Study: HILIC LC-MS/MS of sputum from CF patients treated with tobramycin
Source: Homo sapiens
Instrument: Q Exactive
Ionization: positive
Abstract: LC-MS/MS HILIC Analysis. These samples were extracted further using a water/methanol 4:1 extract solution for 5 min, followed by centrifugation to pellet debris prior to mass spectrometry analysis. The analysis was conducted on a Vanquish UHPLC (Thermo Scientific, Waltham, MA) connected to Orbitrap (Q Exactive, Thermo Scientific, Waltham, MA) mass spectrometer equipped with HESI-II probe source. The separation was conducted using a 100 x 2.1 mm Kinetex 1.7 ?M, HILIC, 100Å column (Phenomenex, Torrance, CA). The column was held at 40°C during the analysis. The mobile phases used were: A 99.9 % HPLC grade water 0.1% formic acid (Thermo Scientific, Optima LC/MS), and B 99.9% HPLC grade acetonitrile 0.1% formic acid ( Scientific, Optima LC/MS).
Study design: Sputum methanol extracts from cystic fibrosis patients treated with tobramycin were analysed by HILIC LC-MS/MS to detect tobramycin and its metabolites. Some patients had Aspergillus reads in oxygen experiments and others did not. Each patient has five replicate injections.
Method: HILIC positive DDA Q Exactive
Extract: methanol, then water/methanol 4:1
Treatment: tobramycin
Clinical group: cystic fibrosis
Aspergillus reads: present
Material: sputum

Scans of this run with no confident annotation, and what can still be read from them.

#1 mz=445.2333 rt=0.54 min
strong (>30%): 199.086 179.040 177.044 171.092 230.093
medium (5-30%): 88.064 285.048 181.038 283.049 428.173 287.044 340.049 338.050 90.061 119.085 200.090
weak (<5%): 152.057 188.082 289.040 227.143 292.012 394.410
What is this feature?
Low-mass fragments fit 171.092 C11H11N2+, 119.085 C9H11+.

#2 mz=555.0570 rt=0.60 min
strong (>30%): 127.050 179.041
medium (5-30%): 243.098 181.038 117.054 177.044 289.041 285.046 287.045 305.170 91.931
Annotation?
Low-mass fragments fit 127.050 C5H7N2O2+, 117.054 C5H9O3+.

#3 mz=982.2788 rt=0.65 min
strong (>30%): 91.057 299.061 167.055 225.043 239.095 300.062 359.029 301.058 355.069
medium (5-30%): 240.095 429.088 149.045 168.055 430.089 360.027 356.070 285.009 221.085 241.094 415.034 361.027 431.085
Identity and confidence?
Likely siloxane background ion.

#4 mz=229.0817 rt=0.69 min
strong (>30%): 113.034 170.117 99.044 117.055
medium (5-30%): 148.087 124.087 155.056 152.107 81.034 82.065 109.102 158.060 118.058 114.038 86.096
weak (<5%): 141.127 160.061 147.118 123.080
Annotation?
[M+H]+ of C9H12N2O5; best candidate, uncertain: deoxyuridine, O=c1ccn(C2CC(O)C(CO)O2)c(=O)[nH]1. Likely class: Pyrimidine nucleosides.
Peak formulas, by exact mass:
  160.061: C6H10NO4+ (loss of C3H3NO)
  123.080: C8H11O+
  117.055: C5H9O3+
  113.034: C4H5N2O2+
  109.102: C8H13+
  99.044: C5H7O2+
  82.065: C5H8N+
  81.034: C5H5O+
Ranked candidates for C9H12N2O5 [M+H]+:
  deoxyuridine, O=c1ccn(C2CC(O)C(CO)O2)c(=O)[nH]1, p=0.57
  O=C1C=NN(C2CC(O)C(CO)O2)C(=O)C1, p=0.06
  O=Cc1cn(C2CC(O)C(CO)O2)c(=O)[nH]1, p=0.03
  none of these, p=0.34

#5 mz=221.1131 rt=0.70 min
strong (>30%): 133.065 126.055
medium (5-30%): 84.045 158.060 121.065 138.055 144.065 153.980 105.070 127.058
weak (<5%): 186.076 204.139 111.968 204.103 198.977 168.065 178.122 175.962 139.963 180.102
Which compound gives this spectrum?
Ion formula probably C8H17N2O5+.

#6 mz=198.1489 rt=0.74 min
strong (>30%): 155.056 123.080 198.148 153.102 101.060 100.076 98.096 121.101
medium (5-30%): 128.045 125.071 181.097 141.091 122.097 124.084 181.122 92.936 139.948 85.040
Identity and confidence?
Composition C11H20NO2+; not identified further.
Peak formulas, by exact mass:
  198.148: C11H20NO2+ (precursor)
  181.122: C11H17O2+ (loss of NH3)
  141.091: C8H13O2+ (loss of C3H7N)
  123.080: C8H11O+ (loss of C3H9NO)
  122.097: C8H12N+ (loss of C3H8O2)
  121.101: C9H13+ (loss of C2H7NO2)
  101.060: C5H9O2+ (loss of C6H11N)
  100.076: C5H10NO+ (loss of C6H10O)
  98.096: C6H12N+

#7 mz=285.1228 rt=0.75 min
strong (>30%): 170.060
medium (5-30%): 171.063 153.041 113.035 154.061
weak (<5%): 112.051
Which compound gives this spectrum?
Formula candidates: C16H17N2O3+ (58% of fragment height). Low-mass fragments fit 113.035 C4H5N2O2+.

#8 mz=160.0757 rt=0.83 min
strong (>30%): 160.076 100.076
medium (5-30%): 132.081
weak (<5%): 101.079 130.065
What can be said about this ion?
Composition C10H10NO+; not identified further.

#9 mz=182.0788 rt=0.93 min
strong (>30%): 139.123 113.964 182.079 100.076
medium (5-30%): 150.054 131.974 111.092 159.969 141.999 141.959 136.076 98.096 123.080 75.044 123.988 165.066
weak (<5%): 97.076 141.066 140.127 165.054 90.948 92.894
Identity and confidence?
Low-mass fragments fit 100.076 C5H10NO+, 98.096 C6H12N+, 75.044 C3H7O2+.

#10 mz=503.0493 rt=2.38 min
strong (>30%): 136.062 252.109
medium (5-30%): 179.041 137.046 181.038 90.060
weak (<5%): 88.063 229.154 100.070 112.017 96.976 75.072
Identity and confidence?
Low-mass fragments fit 137.046 C5H5N4O+, 136.062 C5H6N5+. Possible markers: 136.062 (protonated adenine).

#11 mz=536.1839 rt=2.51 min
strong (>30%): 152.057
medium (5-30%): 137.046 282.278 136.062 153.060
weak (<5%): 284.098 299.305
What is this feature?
Low-mass fragments fit 137.046 C5H5N4O+, 136.062 C5H6N5+.

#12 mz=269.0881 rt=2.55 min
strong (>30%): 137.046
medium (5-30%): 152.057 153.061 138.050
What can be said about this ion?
[M+H]+ of C10H12N4O5, probably Inosine, O=c1nc[nH]c2c1ncn2C1OC(CO)C(O)C1O. Likely class: Purine nucleosides.
Peak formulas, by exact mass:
  137.046: C5H5N4O+ (piece *n1cnc2c(=O)nc[nH]c21)
Ranked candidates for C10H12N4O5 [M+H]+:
  Inosine, O=c1nc[nH]c2c1ncn2C1OC(CO)C(O)C1O, p=0.79
  Allopurinol riboside, OCC1OC(n2ncc3c(O)ncnc32)C(O)C1O, p=0.04
  none of these, p=0.17

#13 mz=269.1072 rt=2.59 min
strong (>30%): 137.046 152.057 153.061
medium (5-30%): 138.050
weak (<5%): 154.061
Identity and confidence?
[M+H]+ of C10H13N5O4; a weak lead is Adenosine, Nc1ncnc2c1ncn2C1OC(CO)C(O)C1O or something close to it. Likely class: Purine nucleosides. What was isolated is the M+1 isotope of that ion.

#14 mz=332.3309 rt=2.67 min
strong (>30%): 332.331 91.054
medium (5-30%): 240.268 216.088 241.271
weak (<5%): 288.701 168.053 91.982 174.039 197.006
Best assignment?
[M]+ of C23H42N; a weak lead is Benzyl-dimethyl-tetradecylammonium, CCCCCCCCCCCCCC[N+](C)(C)Cc1ccccc1 or something close to it. Likely class: Benzene and substituted derivatives. This scan alone may not settle the call.
Peak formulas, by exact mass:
  332.331: C23H42N+ (precursor)
  240.268: C16H34N+ (loss of C7H8)
  91.054: C7H7+
Ranked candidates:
  Benzyl-dimethyl-tetradecylammonium, CCCCCCCCCCCCCC[N+](C)(C)Cc1ccccc1 as [M]+, p=0.56
  Piptamine(antibiotic), CCCCCCCCCCCCCCCN(C)Cc1ccccc1 as [M+H]+, p=0.05
  N-benzylhexadecan-1-amine, CCCCCCCCCCCCCCCCNCc1ccccc1 as [M+H]+, p=0.04
  none of these, p=0.35

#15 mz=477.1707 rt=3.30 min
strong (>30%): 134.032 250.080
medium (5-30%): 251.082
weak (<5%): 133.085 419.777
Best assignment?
[2M+Na]+ of C9H13N3O4; best candidate, uncertain: Deoxycytidine, N=c1ccn(C2CC(O)C(CO)O2)c(O)n1. This ion alone may not settle the call.
Peak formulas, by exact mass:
  250.080: C9H13N3NaO4+
  134.032: C4H5N3NaO+
